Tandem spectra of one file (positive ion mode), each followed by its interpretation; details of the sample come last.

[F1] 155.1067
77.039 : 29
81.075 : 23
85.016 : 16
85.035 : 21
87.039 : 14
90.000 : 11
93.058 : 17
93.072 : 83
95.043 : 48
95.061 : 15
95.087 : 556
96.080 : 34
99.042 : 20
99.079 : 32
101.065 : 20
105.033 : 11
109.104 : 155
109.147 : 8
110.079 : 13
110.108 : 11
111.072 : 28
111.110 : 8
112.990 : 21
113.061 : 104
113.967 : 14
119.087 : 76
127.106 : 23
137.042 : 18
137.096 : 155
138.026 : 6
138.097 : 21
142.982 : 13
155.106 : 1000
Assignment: C9H15O2+; most likely C9H14O2 as [M+H]+. No structure assigned. A better scan would help confirm this. Estimated probability 0.89. RT 224 s.
Assigned peaks: m/z 155.106 C9H15O2+ (precursor); m/z 137.096 C9H13O+; m/z 119.087 C9H11+; m/z 113.061 C6H9O2+; m/z 95.087 C7H11+; m/z 77.039 C6H5+

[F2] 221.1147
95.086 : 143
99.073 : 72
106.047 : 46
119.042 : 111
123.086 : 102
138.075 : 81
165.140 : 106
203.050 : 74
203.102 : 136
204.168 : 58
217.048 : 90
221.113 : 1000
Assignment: Ion formula C11H18NaO3+; adduct and structure open. This ion alone may not settle the call. RT 224 s.

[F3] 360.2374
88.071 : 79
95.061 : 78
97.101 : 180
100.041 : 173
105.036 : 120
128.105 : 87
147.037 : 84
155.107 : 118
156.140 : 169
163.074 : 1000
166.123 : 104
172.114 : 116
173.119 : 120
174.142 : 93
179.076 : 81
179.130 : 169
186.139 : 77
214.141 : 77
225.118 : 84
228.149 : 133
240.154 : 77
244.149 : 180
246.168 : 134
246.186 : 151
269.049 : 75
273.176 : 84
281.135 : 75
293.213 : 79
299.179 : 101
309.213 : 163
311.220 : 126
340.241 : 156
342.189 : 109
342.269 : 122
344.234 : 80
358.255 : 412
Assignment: Ion formula probably C18H34NO6+. The call may need more than this one scan. Estimated probability 0.67. RT 227 s.
Candidates for C18H33NO6 [M+H]+, with the chance of each: COC(=O)CCC(=O)OCCOCCN1C(C)(C)CC(O)CC1(C)C (in silico), p=0.08; COC(=O)CCC(=O)OC1CC(C)(C)N(OCC(C)(C)O)C(C)(C)C1, p=0.04; none of these, p=0.88
Assigned peaks: m/z 246.186 C16H24NO+; m/z 246.168 C12H24NO4+; m/z 173.119 C9H17O3+; m/z 172.114 C12H14N+; m/z 166.123 C10H16NO+; m/z 163.074 C10H11O2+; m/z 155.107 C9H15O2+; m/z 97.101 C7H13+

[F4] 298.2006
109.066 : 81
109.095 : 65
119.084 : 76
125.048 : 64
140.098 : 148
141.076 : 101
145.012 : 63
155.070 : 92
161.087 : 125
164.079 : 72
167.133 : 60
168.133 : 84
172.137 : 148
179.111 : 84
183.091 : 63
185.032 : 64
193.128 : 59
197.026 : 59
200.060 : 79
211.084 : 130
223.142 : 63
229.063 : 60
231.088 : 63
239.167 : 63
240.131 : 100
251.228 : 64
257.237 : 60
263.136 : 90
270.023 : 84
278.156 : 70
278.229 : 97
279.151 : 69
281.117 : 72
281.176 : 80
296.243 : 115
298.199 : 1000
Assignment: Ion formula probably C16H28NO4+. A better scan would help confirm this. RT 228 s.

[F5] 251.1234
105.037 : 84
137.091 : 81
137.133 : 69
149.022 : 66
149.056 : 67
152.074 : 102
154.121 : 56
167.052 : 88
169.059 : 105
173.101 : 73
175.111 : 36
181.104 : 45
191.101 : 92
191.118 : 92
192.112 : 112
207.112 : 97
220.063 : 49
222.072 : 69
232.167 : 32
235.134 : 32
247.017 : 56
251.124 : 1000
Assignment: Ion formula C12H20NaO4+; adduct and structure open. This ion alone may not settle the call. RT 230 s.

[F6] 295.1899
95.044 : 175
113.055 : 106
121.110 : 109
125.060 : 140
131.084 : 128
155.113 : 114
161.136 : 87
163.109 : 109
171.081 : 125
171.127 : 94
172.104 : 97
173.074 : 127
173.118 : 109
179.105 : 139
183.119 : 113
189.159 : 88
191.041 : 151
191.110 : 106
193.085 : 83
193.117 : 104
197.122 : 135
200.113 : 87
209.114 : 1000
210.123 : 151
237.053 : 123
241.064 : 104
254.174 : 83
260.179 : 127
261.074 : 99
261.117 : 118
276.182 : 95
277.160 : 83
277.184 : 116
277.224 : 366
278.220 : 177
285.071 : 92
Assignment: Ion formula probably C17H27O4+. A better scan would help confirm this. RT 231 s.

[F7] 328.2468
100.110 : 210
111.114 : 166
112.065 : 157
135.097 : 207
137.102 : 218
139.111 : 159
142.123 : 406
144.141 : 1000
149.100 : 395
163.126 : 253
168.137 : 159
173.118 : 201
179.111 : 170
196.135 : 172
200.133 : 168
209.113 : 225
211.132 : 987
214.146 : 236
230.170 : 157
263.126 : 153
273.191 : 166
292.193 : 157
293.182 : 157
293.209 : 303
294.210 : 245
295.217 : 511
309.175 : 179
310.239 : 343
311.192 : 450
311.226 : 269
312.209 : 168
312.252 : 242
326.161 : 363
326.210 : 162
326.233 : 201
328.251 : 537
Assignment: Ion formula probably C18H34NO4+. Much of the strong signal is not assigned to this ion. RT 233 s.

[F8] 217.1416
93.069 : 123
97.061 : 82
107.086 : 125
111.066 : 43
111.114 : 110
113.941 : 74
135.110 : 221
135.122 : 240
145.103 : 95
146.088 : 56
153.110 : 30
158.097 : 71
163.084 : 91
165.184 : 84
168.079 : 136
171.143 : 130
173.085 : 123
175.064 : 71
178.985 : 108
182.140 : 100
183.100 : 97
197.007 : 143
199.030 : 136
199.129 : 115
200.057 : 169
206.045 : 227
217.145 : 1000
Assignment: Ion formula probably C11H21O4+. A better scan would help confirm this. RT 234 s.

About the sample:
Organism or sample type: Homo sapiens
Mass spectrometer: maXis
Extract: 80% methanol
Material: skin swab
Clinical group: deceased
Method: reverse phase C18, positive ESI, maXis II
Treatment: decomposition of donor body outdoors
Title: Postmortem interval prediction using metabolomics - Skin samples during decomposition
